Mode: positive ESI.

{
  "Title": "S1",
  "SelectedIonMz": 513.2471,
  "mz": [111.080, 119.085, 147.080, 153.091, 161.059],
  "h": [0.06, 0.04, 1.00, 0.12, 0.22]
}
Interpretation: Formula candidates: C29H37O8+ (88% of fragment height). If C29H37O8+: main product ions: 161.059 C10H9O2+, 153.091 C9H13O2+, 147.080 C10H11O+, 119.085 C9H11+, 111.080 C7H11O+. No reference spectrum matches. RT = 248 s

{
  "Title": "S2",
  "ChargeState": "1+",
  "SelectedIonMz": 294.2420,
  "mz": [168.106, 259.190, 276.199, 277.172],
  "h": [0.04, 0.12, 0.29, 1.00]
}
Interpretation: Ion formula C18H32NO2+; adduct and structure open. A better scan would help confirm this. Much of the strong signal is not assigned to this ion. RT = 247 s

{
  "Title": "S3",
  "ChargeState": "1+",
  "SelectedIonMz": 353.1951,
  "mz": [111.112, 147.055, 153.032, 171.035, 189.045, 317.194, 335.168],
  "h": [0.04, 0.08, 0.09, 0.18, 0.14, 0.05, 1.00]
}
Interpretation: Ion formula C19H29O6+; adduct and structure open. A better scan would help confirm this. Much of the strong signal is not assigned to this ion. RT = 249 s

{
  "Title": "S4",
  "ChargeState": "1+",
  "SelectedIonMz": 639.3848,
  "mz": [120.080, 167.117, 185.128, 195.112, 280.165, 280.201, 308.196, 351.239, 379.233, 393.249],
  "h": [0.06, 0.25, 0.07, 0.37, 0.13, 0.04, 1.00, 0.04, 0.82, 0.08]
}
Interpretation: Tentative composition C34H51N6O6+. RT = 247 s.
Assigned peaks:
- m/z 393.249 C20H33N4O4+
- m/z 379.233 C19H31N4O4+
- m/z 351.239 C18H31N4O3+
- m/z 308.196 C16H26N3O3+
- m/z 280.201 C15H26N3O2+
- m/z 280.165 C14H22N3O3+
- m/z 195.112 C10H15N2O2+
- m/z 185.128 C9H17N2O2+
- m/z 167.117 C9H15N2O+
- m/z 120.080 C8H10N+

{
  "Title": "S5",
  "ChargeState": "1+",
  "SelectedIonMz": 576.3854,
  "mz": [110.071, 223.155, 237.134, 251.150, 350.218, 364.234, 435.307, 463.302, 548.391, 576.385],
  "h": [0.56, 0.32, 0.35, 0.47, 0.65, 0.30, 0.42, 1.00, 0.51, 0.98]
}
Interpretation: Likely formula C29H49N7O5 ([M+H]+, ion C29H50N7O5+). RT = 254 s.
Assigned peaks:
- m/z 576.385 C29H50N7O5+ precursor
- m/z 548.391 C28H50N7O4+
- m/z 463.302 C23H39N6O4+
- m/z 435.307 C22H39N6O3+
- m/z 364.234 C18H30N5O3+
- m/z 350.218 C17H28N5O3+
- m/z 251.150 C12H19N4O2+
- m/z 237.134 C11H17N4O2+
- m/z 223.155 C11H19N4O+
- m/z 110.071 C5H8N3+

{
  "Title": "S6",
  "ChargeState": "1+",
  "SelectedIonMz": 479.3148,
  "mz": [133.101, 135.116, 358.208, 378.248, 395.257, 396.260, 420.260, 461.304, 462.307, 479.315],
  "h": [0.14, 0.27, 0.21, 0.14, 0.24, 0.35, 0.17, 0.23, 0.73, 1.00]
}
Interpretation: Losses from the precursor: H2O to 461.304. Low-mass fragments fit 135.116 C10H15+, 133.101 C10H13+. No formula scored well. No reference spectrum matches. RT = 253 s

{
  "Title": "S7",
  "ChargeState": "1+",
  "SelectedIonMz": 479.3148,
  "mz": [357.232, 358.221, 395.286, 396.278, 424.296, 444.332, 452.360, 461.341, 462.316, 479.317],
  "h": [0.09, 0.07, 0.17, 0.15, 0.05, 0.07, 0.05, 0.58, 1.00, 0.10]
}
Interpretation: Tentative composition C31H43O4+. Another ion of the same compound would help confirm this. RT = 253 s

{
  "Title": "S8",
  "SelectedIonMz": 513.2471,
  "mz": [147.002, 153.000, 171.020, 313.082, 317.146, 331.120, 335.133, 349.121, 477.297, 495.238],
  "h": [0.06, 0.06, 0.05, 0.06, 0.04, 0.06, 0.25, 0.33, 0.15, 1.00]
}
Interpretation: Losses from the precursor: H2O to 495.238. No formula scored well. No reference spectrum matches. RT = 248 s

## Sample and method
Source given for the study: soil microbial community
Acquired on: LTQ Orbitrap Velos Pro
Study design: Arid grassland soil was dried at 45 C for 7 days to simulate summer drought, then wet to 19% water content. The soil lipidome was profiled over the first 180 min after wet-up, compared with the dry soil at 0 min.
Time: 0 min after wet-up
Treatment: dry soil, no rewetting
Method: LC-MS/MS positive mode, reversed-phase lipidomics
Material: arid grassland soil
Study: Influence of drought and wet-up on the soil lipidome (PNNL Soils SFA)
